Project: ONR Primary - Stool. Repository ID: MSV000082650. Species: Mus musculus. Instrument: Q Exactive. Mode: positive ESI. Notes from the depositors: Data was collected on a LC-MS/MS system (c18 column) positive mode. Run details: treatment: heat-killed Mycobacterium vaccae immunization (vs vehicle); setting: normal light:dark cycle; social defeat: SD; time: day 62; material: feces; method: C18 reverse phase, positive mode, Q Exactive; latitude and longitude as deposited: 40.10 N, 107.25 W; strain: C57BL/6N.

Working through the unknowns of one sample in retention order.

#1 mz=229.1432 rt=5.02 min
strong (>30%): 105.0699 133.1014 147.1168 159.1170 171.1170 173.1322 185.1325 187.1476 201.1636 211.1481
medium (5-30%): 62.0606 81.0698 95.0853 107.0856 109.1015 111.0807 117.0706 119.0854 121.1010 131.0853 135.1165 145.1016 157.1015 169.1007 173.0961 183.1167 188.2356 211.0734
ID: C12H21O4+; most likely C12H20O4 as [M+H]+. No structure assigned.

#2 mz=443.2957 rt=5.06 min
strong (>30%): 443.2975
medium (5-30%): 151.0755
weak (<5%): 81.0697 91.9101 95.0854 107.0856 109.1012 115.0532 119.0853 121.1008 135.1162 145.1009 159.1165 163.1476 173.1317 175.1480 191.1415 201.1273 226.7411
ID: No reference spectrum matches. Formula candidates: C22H44NaO7+, score 0.20; C31H39O2+, score 0.13. Fragments with one fitting formula: 173.1317 C13H17+, 163.1476 C12H19+, 159.1165 C12H15+, 145.1009 C11H13+, 135.1162 C10H15+, 121.1008 C9H13+, 119.0853 C9H11+, 109.1012 C8H13+, 107.0856 C8H11+, 95.0854 C7H11+, 81.0697 C6H9+.

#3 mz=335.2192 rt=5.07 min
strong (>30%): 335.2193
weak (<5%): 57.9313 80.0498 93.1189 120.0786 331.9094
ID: Tentative composition C18H32NaO4+. This ion alone may not settle the call.
